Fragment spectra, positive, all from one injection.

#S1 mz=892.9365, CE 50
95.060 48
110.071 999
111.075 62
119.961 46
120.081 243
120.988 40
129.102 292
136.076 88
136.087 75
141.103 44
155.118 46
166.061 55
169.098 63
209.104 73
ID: Fragments with one fitting formula: 166.061 C7H8N3O2+, 136.076 C8H10NO+, 129.102 C6H13N2O+, 120.081 C8H10N+, 110.071 C5H8N3+. Often a marker: 120.081 (phenylalanine immonium), 110.071 (histidine immonium); isomers are possible. Formula: undetermined. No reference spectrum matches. The spectrum may be mixed. It comes off at 874 s.

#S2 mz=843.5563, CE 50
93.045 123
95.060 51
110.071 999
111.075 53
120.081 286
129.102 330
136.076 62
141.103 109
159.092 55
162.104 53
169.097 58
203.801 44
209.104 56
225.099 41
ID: Fragments with one fitting formula: 169.097 C8H13N2O2+, 136.076 C8H10NO+, 129.102 C6H13N2O+, 120.081 C8H10N+, 110.071 C5H8N3+, 95.060 C5H7N2+, 93.045 C5H5N2+. Often a marker: 120.081 (phenylalanine immonium), 110.071 (histidine immonium); isomers are possible. Formula: undetermined. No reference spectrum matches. The spectrum may be mixed. It comes off at 874 s.

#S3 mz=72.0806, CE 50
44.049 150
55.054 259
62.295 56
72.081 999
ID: Likely formula C4H9N ([M+H]+, ion C4H10N+). It comes off at 875 s.
Possible structures for C4H9N [M+H]+ (probability): Pyrrolidine, C1CCNC1, p=18% | butan-1-imine, CCCC=N, p=3% | none of these, p=79%
Annotated peaks: m/z 44.049 C2H6N+ | m/z 55.054 C4H7+ | m/z 72.081 C4H10N+ (precursor)

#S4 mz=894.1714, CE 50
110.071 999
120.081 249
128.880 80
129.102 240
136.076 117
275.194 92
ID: Fragments with one fitting formula: 136.076 C8H10NO+, 129.102 C6H13N2O+, 120.081 C8H10N+, 110.071 C5H8N3+. Often a marker: 120.081 (phenylalanine immonium), 110.071 (histidine immonium); isomers are possible. Formula: undetermined. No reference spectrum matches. The spectrum may be mixed. It comes off at 875 s.

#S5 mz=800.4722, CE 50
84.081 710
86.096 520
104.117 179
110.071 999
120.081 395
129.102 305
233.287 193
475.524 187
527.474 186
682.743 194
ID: Fragments with one fitting formula: 129.102 C6H13N2O+, 120.081 C8H10N+, 110.071 C5H8N3+, 86.096 C5H12N+, 84.081 C5H10N+. Often a marker: 120.081 (phenylalanine immonium), 110.071 (histidine immonium), 86.096 (leucine or isoleucine immonium); isomers are possible. Formula: undetermined. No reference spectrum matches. The spectrum may be mixed. It comes off at 875 s.

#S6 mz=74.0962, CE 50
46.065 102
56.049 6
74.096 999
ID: Composition C4H12N+; not identified further. May be an in-source fragment. It comes off at 875 s.
Annotated peaks: m/z 46.065 C2H8N+ | m/z 74.096 C4H12N+ (precursor)

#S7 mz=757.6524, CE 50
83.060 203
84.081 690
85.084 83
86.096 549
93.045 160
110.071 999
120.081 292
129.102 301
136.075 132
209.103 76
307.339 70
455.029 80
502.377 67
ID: Fragments with one fitting formula: 136.075 C8H10NO+, 129.102 C6H13N2O+, 120.081 C8H10N+, 110.071 C5H8N3+, 93.045 C5H5N2+, 86.096 C5H12N+, 84.081 C5H10N+, 83.060 C4H7N2+. Often a marker: 120.081 (phenylalanine immonium), 110.071 (histidine immonium), 86.096 (leucine or isoleucine immonium); isomers are possible. Formula: undetermined. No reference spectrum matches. The spectrum may be mixed. It comes off at 876 s.

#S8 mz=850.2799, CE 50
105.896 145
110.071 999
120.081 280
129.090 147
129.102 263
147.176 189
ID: Fragments with one fitting formula: 129.102 C6H13N2O+, 120.081 C8H10N+, 110.071 C5H8N3+. Often a marker: 120.081 (phenylalanine immonium), 110.071 (histidine immonium); isomers are possible. Formula: undetermined. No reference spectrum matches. The spectrum may be mixed. It comes off at 876 s.

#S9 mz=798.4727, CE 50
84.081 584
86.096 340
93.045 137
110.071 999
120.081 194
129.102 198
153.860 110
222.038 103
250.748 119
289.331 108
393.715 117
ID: Fragments with one fitting formula: 129.102 C6H13N2O+, 120.081 C8H10N+, 110.071 C5H8N3+, 93.045 C5H5N2+, 86.096 C5H12N+, 84.081 C5H10N+. Often a marker: 120.081 (phenylalanine immonium), 110.071 (histidine immonium), 86.096 (leucine or isoleucine immonium); isomers are possible. Formula: undetermined. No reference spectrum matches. The spectrum may be mixed. It comes off at 876 s.

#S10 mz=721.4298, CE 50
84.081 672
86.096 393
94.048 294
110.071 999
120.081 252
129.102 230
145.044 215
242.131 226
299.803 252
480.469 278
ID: Fragments with one fitting formula: 129.102 C6H13N2O+, 120.081 C8H10N+, 110.071 C5H8N3+, 86.096 C5H12N+, 84.081 C5H10N+. Often a marker: 120.081 (phenylalanine immonium), 110.071 (histidine immonium), 86.096 (leucine or isoleucine immonium); isomers are possible. Formula: undetermined. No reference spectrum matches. The spectrum may be mixed. It comes off at 876 s.

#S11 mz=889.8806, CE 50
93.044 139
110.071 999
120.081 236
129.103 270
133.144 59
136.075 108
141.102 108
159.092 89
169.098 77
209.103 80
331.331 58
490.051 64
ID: Fragments with one fitting formula: 159.092 C10H11N2+, 141.102 C7H13N2O+, 136.075 C8H10NO+, 133.144 C5H17N4+, 129.103 C6H13N2O+, 120.081 C8H10N+, 110.071 C5H8N3+, 93.044 C5H5N2+. Often a marker: 120.081 (phenylalanine immonium), 110.071 (histidine immonium); isomers are possible. Formula: undetermined. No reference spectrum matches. The spectrum may be mixed. It comes off at 876 s.

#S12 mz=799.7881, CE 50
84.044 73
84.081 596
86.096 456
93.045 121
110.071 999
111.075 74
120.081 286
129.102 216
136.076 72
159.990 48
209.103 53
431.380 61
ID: Fragments with one fitting formula: 136.076 C8H10NO+, 129.102 C6H13N2O+, 120.081 C8H10N+, 110.071 C5H8N3+, 93.045 C5H5N2+, 86.096 C5H12N+, 84.081 C5H10N+, 84.044 C4H6NO+. Often a marker: 120.081 (phenylalanine immonium), 110.071 (histidine immonium), 86.096 (leucine or isoleucine immonium); isomers are possible. Formula: undetermined. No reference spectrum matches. It comes off at 876 s.

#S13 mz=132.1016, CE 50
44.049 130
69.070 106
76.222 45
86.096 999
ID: Likely Leucine, CC(C)CC(N)C(=O)O or a close isomer (C6H13NO2, [M+H]+). It comes off at 876 s.
Possible structures for C6H13NO2 [M+H]+ (probability): Leucine, CC(C)CC(N)C(=O)O, p=82% | none of these, p=18%
Annotated peaks: m/z 44.049 C2H6N+ | m/z 69.070 C5H9+ | m/z 86.096 C5H12N+

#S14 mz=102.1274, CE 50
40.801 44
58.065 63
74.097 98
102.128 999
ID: Likely formula C6H15N ([M+H]+, ion C6H16N+). It comes off at 876 s.
Possible structures for C6H15N [M+H]+ (probability): Triethylamine, CCN(CC)CC, p=50% | none of these, p=50%
Annotated peaks: m/z 58.065 C3H8N+ | m/z 74.097 C4H12N+ | m/z 102.128 C6H16N+ (precursor)

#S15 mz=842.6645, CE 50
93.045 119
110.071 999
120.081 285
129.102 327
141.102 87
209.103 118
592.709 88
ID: Fragments with one fitting formula: 141.102 C7H13N2O+, 129.102 C6H13N2O+, 120.081 C8H10N+, 110.071 C5H8N3+, 93.045 C5H5N2+. Often a marker: 120.081 (phenylalanine immonium), 110.071 (histidine immonium); isomers are possible. Formula: undetermined. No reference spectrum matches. The spectrum may be mixed. It comes off at 877 s.

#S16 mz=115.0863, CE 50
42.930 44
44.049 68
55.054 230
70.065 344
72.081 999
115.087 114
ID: Likely formula C5H10N2O ([M+H]+, ion C5H11N2O+). The spectrum may be mixed. It comes off at 877 s.
Annotated peaks: m/z 44.049 C2H6N+ | m/z 55.054 C4H7+ | m/z 70.065 C4H8N+ | m/z 72.081 C4H10N+ | m/z 115.087 C5H11N2O+ (precursor)

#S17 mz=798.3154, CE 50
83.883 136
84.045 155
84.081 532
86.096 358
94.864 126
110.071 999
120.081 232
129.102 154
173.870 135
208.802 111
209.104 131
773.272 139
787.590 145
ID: Fragments with one fitting formula: 129.102 C6H13N2O+, 120.081 C8H10N+, 110.071 C5H8N3+, 86.096 C5H12N+, 84.081 C5H10N+. Often a marker: 120.081 (phenylalanine immonium), 110.071 (histidine immonium), 86.096 (leucine or isoleucine immonium); isomers are possible. Formula: undetermined. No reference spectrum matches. The spectrum may be mixed. It comes off at 877 s.

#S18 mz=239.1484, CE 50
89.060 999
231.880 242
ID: Tentatively pentaethylene glycol, OCCOCCOCCOCCOCCO (C10H22O6, [M+H]+). A better scan would help confirm this. It comes off at 877 s.
Possible structures for C10H22O6 [M+H]+ (probability): pentaethylene glycol, OCCOCCOCCOCCOCCO, p=61% | none of these, p=39%
Annotated peaks: m/z 89.060 C4H9O2+

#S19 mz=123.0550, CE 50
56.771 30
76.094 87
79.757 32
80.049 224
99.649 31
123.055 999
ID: Tentatively Nicotinamide, NC(=O)c1cccnc1 (C6H6N2O, [M+H]+). A better scan would help confirm this. It comes off at 877 s.
Possible structures for C6H6N2O [M+H]+ (probability): Nicotinamide, NC(=O)c1cccnc1, p=56% | Isonicotinamide, NC(=O)c1ccncc1, p=11% | none of these, p=33%
Annotated peaks: m/z 80.049 C5H6N+ | m/z 123.055 C6H7N2O+ (precursor)

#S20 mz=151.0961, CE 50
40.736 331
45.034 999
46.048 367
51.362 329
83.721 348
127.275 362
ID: Composition C6H15O4+; not identified further. A better scan would help confirm this. Much of the strong signal is not assigned to this ion. It comes off at 878 s.

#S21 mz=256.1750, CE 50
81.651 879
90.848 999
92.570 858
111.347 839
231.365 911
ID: Composition C10H26NO6+; not identified further. This ion alone may not settle the call. Much of the strong signal is not assigned to this ion. It comes off at 878 s.

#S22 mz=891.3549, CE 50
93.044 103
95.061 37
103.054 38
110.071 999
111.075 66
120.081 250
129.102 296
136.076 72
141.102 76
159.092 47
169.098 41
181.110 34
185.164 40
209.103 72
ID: Fragments with one fitting formula: 141.102 C7H13N2O+, 136.076 C8H10NO+, 129.102 C6H13N2O+, 120.081 C8H10N+, 110.071 C5H8N3+, 93.044 C5H5N2+. Often a marker: 120.081 (phenylalanine immonium), 110.071 (histidine immonium); isomers are possible. Formula: undetermined. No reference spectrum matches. The spectrum may be mixed. It comes off at 878 s.

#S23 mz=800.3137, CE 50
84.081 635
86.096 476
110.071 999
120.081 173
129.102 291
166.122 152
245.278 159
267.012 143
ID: Fragments with one fitting formula: 129.102 C6H13N2O+, 120.081 C8H10N+, 110.071 C5H8N3+, 86.096 C5H12N+, 84.081 C5H10N+. Often a marker: 120.081 (phenylalanine immonium), 110.071 (histidine immonium), 86.096 (leucine or isoleucine immonium); isomers are possible. Formula: undetermined. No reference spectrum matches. It comes off at 878 s.

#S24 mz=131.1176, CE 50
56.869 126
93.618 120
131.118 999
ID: Composition C6H15N2O+; not identified further. A better scan would help confirm this. It comes off at 878 s.

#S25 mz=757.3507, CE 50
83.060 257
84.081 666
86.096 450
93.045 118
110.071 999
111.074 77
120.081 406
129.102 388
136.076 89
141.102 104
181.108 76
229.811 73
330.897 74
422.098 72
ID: Fragments with one fitting formula: 136.076 C8H10NO+, 129.102 C6H13N2O+, 120.081 C8H10N+, 110.071 C5H8N3+, 93.045 C5H5N2+, 86.096 C5H12N+, 84.081 C5H10N+, 83.060 C4H7N2+. Often a marker: 120.081 (phenylalanine immonium), 110.071 (histidine immonium), 86.096 (leucine or isoleucine immonium); isomers are possible. Formula: undetermined. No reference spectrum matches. The spectrum may be mixed. It comes off at 878 s.

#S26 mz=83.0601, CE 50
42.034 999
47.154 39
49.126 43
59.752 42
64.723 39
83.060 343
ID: Composition C4H7N2+; not identified further. A better scan would help confirm this. It comes off at 878 s.
Annotated peaks: m/z 42.034 C2H4N+ | m/z 83.060 C4H7N2+ (precursor)

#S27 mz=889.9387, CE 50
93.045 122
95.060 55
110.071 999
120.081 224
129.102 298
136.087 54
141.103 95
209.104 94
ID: Fragments with one fitting formula: 141.103 C7H13N2O+, 136.087 C7H10N3+, 129.102 C6H13N2O+, 120.081 C8H10N+, 110.071 C5H8N3+, 95.060 C5H7N2+, 93.045 C5H5N2+. Often a marker: 120.081 (phenylalanine immonium), 110.071 (histidine immonium); isomers are possible. Formula: undetermined. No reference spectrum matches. The spectrum may be mixed. It comes off at 878 s.

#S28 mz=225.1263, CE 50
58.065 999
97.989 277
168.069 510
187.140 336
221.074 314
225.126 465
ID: Best ion formula, uncertain: C8H21N2O3S+. It comes off at 879 s.
Annotated peaks: m/z 58.065 C3H8N+ | m/z 168.069 C5H14NO3S+ | m/z 225.126 C8H21N2O3S+ (precursor)

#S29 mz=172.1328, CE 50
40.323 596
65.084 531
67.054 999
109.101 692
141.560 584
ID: Composition C9H18NO2+; not identified further. Much of the strong signal is not assigned to this ion. It comes off at 879 s.

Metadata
Organism: Homo sapiens (uninfected)
Mass spectrometer: Thermo Orbitrap Exploris 240
Sample metadata: time: 12 h; health: uninfected; material: red blood cells; dose: 41 µM; chromatography: HILIC; Atlantis Premier BEH Z-HILIC (100 x 2.1mm, 1.7um)
Title: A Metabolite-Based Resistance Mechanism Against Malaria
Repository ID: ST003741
